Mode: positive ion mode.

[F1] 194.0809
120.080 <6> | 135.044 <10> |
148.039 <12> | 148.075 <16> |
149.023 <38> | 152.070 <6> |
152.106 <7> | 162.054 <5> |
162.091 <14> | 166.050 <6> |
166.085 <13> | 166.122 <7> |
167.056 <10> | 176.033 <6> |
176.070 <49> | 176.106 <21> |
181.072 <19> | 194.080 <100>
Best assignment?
Ion C10H12NO3+, likely [M+H]+ of C10H11NO3; structure open. Elutes at 2.3 min.
Peaks: 194.080 = precursor; 176.070 = C10H10NO2+ (H2O lost); 166.085 = C9H12NO2+ (CO lost); 166.050 = C8H8NO3+ (C2H4 lost); 152.070 = C8H10NO2+ (C2H2O lost); 149.023 = C8H5O3+ (C2H7N lost); 148.075 = C9H10NO+ (CH2O2 lost); 148.039 = C8H6NO2+ (C2H6O lost); 135.044 = C8H7O2+ (C2H5NO lost); 120.080 = C8H10N+ (C2H2O3 lost)

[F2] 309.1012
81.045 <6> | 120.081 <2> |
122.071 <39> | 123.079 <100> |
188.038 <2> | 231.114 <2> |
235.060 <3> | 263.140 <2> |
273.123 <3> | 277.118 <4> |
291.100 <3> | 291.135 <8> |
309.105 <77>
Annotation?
Low-mass fragments fit 122.071 C6H8N3+, 81.045 C4H5N2+. Formula candidates: C13H17N4O3S+ 0.20. Elutes at 3.0 min.

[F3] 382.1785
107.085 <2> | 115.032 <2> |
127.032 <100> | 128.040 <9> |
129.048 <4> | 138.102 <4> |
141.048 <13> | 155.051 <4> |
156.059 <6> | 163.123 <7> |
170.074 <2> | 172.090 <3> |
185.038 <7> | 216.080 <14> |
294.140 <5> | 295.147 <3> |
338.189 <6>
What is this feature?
Low-mass fragments fit 163.123 C10H15N2+. Formula candidates: C18H28N3O4S+ 0.19. Elutes at 3.8 min.

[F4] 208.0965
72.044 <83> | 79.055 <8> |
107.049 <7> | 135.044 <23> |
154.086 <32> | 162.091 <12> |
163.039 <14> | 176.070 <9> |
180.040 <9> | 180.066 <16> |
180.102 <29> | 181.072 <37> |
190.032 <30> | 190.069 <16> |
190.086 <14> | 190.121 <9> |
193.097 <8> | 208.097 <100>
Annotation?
Ion C11H14NO3+, likely [M+H]+ of C11H13NO3; structure open. Elutes at 3.9 min.
Peaks: 208.097 = precursor; 190.086 = C11H12NO2+ (H2O lost); 180.102 = C10H14NO2+ (CO lost); 180.066 = C9H10NO3+ (C2H4 lost); 176.070 = C10H10NO2+ (CH4O lost); 163.039 = C9H7O3+ (C2H7N lost); 162.091 = C10H12NO+ (CH2O2 lost); 154.086 = C8H12NO2+ (C3H2O lost); 135.044 = C8H7O2+ (C3H7NO lost); 107.049 = C7H7O+; 79.055 = C6H7+; 72.044 = C3H6NO+

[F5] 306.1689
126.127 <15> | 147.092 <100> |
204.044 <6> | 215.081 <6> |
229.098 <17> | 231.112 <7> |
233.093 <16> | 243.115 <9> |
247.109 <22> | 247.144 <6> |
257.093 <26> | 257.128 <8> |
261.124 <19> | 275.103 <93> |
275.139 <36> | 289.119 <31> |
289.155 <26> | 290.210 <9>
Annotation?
Low-mass fragments fit 147.092 C9H11N2+, 126.127 C8H16N+. Elutes at 3.9 min.

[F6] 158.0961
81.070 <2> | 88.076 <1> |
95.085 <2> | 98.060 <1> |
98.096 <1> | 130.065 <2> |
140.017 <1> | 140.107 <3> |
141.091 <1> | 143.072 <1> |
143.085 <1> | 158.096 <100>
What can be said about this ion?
Ion formula C11H12N+; adduct and structure open. Elutes at 3.9 min.

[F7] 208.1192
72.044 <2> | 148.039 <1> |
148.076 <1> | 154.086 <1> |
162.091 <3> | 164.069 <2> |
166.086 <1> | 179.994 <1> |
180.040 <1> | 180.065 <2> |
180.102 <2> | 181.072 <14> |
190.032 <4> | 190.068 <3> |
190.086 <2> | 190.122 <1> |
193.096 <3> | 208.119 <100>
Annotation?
Tentative composition C9H14N5O+. The call may need more than this one scan. Elutes at 4.0 min.

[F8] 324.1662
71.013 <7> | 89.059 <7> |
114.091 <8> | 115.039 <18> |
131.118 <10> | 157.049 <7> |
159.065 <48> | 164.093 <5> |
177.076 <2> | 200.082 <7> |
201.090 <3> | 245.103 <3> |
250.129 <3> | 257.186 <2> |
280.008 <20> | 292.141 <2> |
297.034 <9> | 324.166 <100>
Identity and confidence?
Low-mass fragments fit 164.093 C7H10N5+, 159.065 C7H11O4+, 131.118 C6H15N2O+, 115.039 C5H7O3+, 114.091 C6H12NO+, 89.059 C4H9O2+, 71.013 C3H3O2+. Elutes at 4.3 min.

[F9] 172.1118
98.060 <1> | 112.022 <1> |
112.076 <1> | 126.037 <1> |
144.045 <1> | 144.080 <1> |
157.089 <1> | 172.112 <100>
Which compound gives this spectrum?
Ion C12H14N+, likely [M+H]+ of C12H13N; structure open. Elutes at 4.6 min.

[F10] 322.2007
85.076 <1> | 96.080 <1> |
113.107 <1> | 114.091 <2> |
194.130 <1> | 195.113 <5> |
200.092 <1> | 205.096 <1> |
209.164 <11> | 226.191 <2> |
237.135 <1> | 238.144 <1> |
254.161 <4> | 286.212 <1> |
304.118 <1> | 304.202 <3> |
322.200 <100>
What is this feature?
Low-mass fragments fit 114.091 C6H12NO+, 113.107 C6H13N2+, 96.080 C6H10N+, 85.076 C4H9N2+. Elutes at 4.6 min.

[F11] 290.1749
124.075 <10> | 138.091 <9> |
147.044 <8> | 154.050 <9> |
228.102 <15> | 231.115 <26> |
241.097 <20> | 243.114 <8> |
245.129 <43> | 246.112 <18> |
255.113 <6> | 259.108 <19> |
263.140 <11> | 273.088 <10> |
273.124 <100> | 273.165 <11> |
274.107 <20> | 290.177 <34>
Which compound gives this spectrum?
Tentative composition C17H24NO3+. Some main peaks are unassigned, so the spectrum may be mixed. Elutes at 4.7 min.

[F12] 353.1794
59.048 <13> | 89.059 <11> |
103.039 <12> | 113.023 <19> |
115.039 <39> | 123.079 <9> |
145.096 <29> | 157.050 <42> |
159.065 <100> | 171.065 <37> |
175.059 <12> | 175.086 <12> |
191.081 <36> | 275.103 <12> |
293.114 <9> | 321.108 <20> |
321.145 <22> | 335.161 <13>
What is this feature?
Low-mass fragments fit 171.065 C8H11O4+, 159.065 C7H11O4+, 145.096 C6H13N2O2+, 115.039 C5H7O3+, 113.023 C5H5O3+, 103.039 C4H7O3+, 89.059 C4H9O2+. Elutes at 5.7 min.

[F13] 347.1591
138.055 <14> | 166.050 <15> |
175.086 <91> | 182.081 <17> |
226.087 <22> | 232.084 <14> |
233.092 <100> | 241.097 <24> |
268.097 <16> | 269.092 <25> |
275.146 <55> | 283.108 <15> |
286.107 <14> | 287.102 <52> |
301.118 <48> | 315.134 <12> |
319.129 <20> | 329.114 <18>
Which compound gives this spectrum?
Likely calcium adduct ion: CaC12H27N4O5+. Elutes at 5.8 min.

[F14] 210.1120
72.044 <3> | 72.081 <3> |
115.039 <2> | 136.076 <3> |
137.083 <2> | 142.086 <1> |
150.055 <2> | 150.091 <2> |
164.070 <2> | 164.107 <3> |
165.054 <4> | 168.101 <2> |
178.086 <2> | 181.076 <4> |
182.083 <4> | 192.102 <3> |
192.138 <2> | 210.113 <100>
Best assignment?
Ion C11H16NO3+, likely [M+H]+ of C11H15NO3; structure open. Elutes at 6.0 min.
Ranked candidates for C11H15NO3 [M+H]+: p-Lactophenetide, CCOc1ccc(NC(=O)C(C)O)cc1 0.12; not listed 0.88
Peaks: 210.113 = precursor; 192.102 = C11H14NO2+ (H2O lost); 178.086 = C10H12NO2+ (CH4O lost); 168.101 = C9H14NO2+ (C2H2O lost); 165.054 = C9H9O3+ (C2H7N lost); 164.107 = C10H14NO+ (CH2O2 lost); 164.070 = C9H10NO2+ (C2H6O lost); 150.091 = C9H12NO+ (C2H4O2 lost); 150.055 = C8H8NO2+ (C3H8O lost); 142.086 = C7H12NO2+ (C4H4O lost); 137.083 = C8H11NO+•; 136.076 = C8H10NO+ (C3H6O2 lost); 115.039 = C5H7O3+ (C6H9N lost); 72.081 = C4H10N+; 72.044 = C3H6NO+

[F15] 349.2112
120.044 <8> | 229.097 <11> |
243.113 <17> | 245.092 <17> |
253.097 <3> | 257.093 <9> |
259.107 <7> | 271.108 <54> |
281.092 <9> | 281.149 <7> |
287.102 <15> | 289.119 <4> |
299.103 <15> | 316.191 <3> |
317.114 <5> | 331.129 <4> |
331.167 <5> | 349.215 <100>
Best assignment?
Likely metal adduct ion. Elutes at 6.3 min.

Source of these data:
Source given for the study: environmental samples
Acquired on: Q Exactive
Preparation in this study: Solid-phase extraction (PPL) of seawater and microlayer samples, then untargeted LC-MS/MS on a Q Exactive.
Setting: seaspray mesocosm
Material: total organic matter
Extract: solid-phase extraction (PPL)
Project: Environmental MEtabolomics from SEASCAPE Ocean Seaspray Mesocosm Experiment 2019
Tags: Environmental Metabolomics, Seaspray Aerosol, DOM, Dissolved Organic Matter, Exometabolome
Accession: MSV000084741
